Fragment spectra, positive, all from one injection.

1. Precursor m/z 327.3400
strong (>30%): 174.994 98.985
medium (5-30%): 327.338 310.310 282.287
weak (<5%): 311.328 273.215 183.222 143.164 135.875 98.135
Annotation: Composition C20H43N2O+; not identified further. A better scan would help confirm this. Retention time: 33.3 min.

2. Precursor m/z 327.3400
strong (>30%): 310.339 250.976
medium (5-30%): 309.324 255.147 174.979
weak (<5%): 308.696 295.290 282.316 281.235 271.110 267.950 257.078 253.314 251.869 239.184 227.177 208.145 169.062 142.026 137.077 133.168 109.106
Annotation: Composition C20H43N2O+; not identified further. A better scan would help confirm this. Some main peaks are unassigned, so the spectrum may be mixed. Retention time: 33.3 min.

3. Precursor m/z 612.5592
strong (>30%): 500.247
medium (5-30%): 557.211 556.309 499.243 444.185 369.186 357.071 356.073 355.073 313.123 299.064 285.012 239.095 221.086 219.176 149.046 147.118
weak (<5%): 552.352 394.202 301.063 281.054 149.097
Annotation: Low-mass fragments fit 149.046 C5H9O5+, 147.118 C11H15+. Retention time: 33.3 min.

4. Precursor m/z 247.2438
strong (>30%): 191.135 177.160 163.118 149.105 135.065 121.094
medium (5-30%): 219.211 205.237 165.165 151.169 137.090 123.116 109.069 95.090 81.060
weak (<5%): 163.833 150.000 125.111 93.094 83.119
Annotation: Composition C18H31+; not identified further. A better scan would help confirm this. Some main peaks are unassigned, so the spectrum may be mixed. Retention time: 33.3 min.

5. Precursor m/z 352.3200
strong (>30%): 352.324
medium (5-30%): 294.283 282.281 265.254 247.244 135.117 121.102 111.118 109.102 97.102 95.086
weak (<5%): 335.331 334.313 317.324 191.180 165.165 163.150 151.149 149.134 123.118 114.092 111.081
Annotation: Low-mass fragments fit 151.149 C11H19+, 149.134 C11H17+, 135.117 C10H15+, 123.118 C9H15+, 121.102 C9H13+, 114.092 C6H12NO+, 111.118 C8H15+, 111.081 C7H11O+, 109.102 C8H13+, 97.102 C7H13+, 95.086 C7H11+. Retention time: 33.7 min.

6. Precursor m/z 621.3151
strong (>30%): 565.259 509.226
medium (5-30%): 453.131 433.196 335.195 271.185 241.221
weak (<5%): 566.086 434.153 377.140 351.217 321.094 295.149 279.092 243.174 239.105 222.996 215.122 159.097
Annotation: Composition C33H51O7P2+; not identified further. A better scan would help confirm this. Retention time: 34.1 min.

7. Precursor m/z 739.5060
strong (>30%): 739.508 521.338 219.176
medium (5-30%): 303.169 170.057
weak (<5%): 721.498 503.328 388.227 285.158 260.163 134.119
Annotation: Low-mass fragments fit 170.057 C6H8N3O3+. Candidate ion formulas, none certain: C42H67N4O7+ (100% of fragment height). Retention time: 34.1 min.

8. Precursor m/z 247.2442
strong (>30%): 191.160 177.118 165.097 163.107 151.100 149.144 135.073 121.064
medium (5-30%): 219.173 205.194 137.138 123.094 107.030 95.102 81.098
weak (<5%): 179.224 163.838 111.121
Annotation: Composition C18H31+; not identified further. A better scan would help confirm this. Some main peaks are unassigned, so the spectrum may be mixed. Retention time: 34.3 min.

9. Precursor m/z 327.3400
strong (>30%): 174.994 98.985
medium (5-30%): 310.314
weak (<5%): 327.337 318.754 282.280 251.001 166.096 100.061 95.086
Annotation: Composition C20H43N2O+; not identified further. A better scan would help confirm this. Some main peaks are unassigned, so the spectrum may be mixed. Retention time: 34.3 min.

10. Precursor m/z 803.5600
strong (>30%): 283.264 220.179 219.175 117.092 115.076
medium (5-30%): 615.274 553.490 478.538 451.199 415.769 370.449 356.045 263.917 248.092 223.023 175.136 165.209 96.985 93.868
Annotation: Low-mass fragments fit 117.092 C6H13O2+, 115.076 C6H11O2+. Retention time: 34.5 min.

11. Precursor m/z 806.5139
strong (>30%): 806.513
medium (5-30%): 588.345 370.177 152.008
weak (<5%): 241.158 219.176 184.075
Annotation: Tentatively CC(C)Cc1cc(Cn2c(=O)n(Cc3cc(CC(C)C)c(O)c(C(C)(C)C)c3)c(=O)n(Cc3cc(CC(C)C)c(O)c(C(C)(C)C)c3)c2=O)cc(C(C)(C)C)c1O or a related isomer (C48H69N3O6, [M+Na]+). Likely class: Benzene and substituted derivatives. Retention time: 35.0 min.
Structure candidates for C48H69N3O6 [M+Na]+, most likely first: Irganox 3114, CC(C)(C)c1cc(Cn2c(=O)n(Cc3cc(C(C)(C)C)c(O)c(C(C)(C)C)c3)c(=O)n(Cc3cc(C(C)(C)C)c(O)c(C(C)(C)C)c3)c2=O)cc(C(C)(C)C)c1O (30%); CC(C)Cc1cc(Cn2c(=O)n(Cc3cc(CC(C)C)c(O)c(C(C)(C)C)c3)c(=O)n(Cc3cc(CC(C)C)c(O)c(C(C)(C)C)c3)c2=O)cc(C(C)(C)C)c1O (3%); something else (67%)
Peaks: 806.513 C48H69N3NaO6+ precursor; 588.345 C33H47N3NaO5+; 370.177 C18H25N3NaO4+; 241.158 C15H22NaO+; 219.176 C15H23O+; 184.075 C10H11NNaO+; 152.008 C3H3N3NaO3+

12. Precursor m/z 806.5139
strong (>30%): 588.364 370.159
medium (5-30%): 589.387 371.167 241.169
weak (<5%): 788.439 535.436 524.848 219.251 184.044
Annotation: Likely formula C48H69N3O6 ([M+Na]+, ion C48H69N3NaO6+). Likely class: Benzene and substituted derivatives. A better scan would help confirm this. Retention time: 35.0 min.
Structure candidates for C48H69N3O6 [M+Na]+, most likely first: Irganox 3114, CC(C)(C)c1cc(Cn2c(=O)n(Cc3cc(C(C)(C)C)c(O)c(C(C)(C)C)c3)c(=O)n(Cc3cc(C(C)(C)C)c(O)c(C(C)(C)C)c3)c2=O)cc(C(C)(C)C)c1O (30%); something else (70%)
Peaks: 589.387 C45H49+; 588.364 C39H49NaO3+•; 371.167 C25H23O3+; 241.169 C14H22N2Na+

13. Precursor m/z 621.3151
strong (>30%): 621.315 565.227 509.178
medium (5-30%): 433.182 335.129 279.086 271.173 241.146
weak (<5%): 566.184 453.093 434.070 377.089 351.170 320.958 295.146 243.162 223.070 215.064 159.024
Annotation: Composition C33H51O7P2+; not identified further. A better scan would help confirm this. Some main peaks are unassigned, so the spectrum may be mixed. Retention time: 35.1 min.

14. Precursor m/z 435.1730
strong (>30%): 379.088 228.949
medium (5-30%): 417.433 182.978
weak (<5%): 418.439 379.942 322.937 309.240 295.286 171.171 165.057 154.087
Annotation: Ion formula probably C19H33O7P2+. A better scan would help confirm this. Some main peaks are unassigned, so the spectrum may be mixed. Retention time: 35.2 min.

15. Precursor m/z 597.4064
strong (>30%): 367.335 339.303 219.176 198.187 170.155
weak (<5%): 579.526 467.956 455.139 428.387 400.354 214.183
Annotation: Tentatively Cn1c(=O)n(Cc2cc(C(C)(C)C)c(O)c(C(C)(C)C)c2)c(=O)n(Cc2cc(C(C)(C)C)c(O)c(C(C)(C)C)c2)c1=O (C34H49N3O5, [M+NH4]+). Another ion of the same compound would help confirm this. Retention time: 35.3 min.
Peaks: 367.335 C22H43N2O2+; 339.303 C20H39N2O2+; 219.176 C15H23O+; 198.187 C12H24NO+; 170.155 C10H20NO+

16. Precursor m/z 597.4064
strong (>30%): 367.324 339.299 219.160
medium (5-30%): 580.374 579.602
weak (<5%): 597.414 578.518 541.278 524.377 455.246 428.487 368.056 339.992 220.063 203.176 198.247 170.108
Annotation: Tentatively Cn1c(=O)n(Cc2cc(C(C)(C)C)c(O)c(C(C)(C)C)c2)c(=O)n(Cc2cc(C(C)(C)C)c(O)c(C(C)(C)C)c2)c1=O (C34H49N3O5, [M+NH4]+). Another ion of the same compound would help confirm this. Retention time: 35.4 min.
Peaks: 367.324 C23H43O3+

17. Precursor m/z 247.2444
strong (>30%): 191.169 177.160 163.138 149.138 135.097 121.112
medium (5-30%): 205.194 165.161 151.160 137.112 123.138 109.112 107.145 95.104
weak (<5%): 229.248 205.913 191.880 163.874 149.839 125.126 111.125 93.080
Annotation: Composition C18H31+; not identified further. A better scan would help confirm this. Some main peaks are unassigned, so the spectrum may be mixed. Retention time: 35.4 min.

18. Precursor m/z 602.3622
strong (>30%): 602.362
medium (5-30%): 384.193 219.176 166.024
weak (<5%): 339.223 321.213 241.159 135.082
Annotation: Tentatively Cn1c(=O)n(Cc2cc(C(C)(C)C)c(O)c(C(C)(C)C)c2)c(=O)n(Cc2cc(C(C)(C)C)c(O)c(C(C)(C)C)c2)c1=O or a related isomer (C34H49N3O5, [M+Na]+). Likely class: Benzene and substituted derivatives. Retention time: 35.7 min.
Structure candidates for C34H49N3O5 [M+Na]+, most likely first: Cn1c(=O)n(Cc2cc(C(C)(C)C)c(O)c(C(C)(C)C)c2)c(=O)n(Cc2cc(C(C)(C)C)c(O)c(C(C)(C)C)c2)c1=O (45%); something else (55%)
Peaks: 602.362 C34H49N3NaO5+ precursor; 384.193 C19H27N3NaO4+; 321.213 C22H27NO+•; 241.159 C15H22NaO+; 219.176 C15H23O+; 166.024 C4H5N3NaO3+

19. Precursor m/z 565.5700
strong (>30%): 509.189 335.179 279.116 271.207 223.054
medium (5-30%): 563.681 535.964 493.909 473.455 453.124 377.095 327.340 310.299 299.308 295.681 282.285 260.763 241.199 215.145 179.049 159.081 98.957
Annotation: Ion formula probably C36H73N2O2+. Retention time: 36.0 min.

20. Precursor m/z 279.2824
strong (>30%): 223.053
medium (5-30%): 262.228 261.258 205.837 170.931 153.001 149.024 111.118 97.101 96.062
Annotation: Unknown. Retention time: 36.0 min.

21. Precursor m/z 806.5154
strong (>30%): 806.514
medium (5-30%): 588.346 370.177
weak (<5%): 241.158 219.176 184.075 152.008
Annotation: Tentatively CC(C)Cc1cc(Cn2c(=O)n(Cc3cc(CC(C)C)c(O)c(C(C)(C)C)c3)c(=O)n(Cc3cc(CC(C)C)c(O)c(C(C)(C)C)c3)c2=O)cc(C(C)(C)C)c1O or a related isomer (C48H69N3O6, [M+Na]+). Likely class: Benzene and substituted derivatives. Retention time: 36.4 min.
Structure candidates for C48H69N3O6 [M+Na]+, most likely first: Irganox 3114, CC(C)(C)c1cc(Cn2c(=O)n(Cc3cc(C(C)(C)C)c(O)c(C(C)(C)C)c3)c(=O)n(Cc3cc(C(C)(C)C)c(O)c(C(C)(C)C)c3)c2=O)cc(C(C)(C)C)c1O (30%); CC(C)Cc1cc(Cn2c(=O)n(Cc3cc(CC(C)C)c(O)c(C(C)(C)C)c3)c(=O)n(Cc3cc(CC(C)C)c(O)c(C(C)(C)C)c3)c2=O)cc(C(C)(C)C)c1O (3%); something else (67%)
Peaks: 806.514 C48H69N3NaO6+ precursor; 588.346 C33H47N3NaO5+; 370.177 C18H25N3NaO4+; 241.158 C15H22NaO+; 219.176 C15H23O+; 184.075 C10H11NNaO+; 152.008 C3H3N3NaO3+

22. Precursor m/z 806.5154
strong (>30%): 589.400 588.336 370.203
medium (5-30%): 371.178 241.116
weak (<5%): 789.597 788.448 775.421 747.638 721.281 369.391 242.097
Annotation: Likely formula C48H69N3O6 ([M+Na]+, ion C48H69N3NaO6+). Likely class: Benzene and substituted derivatives. A better scan would help confirm this. Retention time: 36.5 min.
Structure candidates for C48H69N3O6 [M+Na]+, most likely first: Irganox 3114, CC(C)(C)c1cc(Cn2c(=O)n(Cc3cc(C(C)(C)C)c(O)c(C(C)(C)C)c3)c(=O)n(Cc3cc(C(C)(C)C)c(O)c(C(C)(C)C)c3)c2=O)cc(C(C)(C)C)c1O (30%); something else (70%)
Peaks: 371.178 C24H23N2O2+

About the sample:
Sample origin: Mus musculus
Acquired on: LTQ Orbitrap Velos
Study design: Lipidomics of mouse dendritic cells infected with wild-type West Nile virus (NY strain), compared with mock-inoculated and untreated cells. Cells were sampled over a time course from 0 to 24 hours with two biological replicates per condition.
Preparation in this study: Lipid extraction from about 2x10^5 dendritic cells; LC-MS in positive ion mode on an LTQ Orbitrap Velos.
Treatment: mock inoculum
Time: 4 h
Method: lipidomics, positive mode, LTQ Orbitrap Velos
Material: dendritic cells
Project: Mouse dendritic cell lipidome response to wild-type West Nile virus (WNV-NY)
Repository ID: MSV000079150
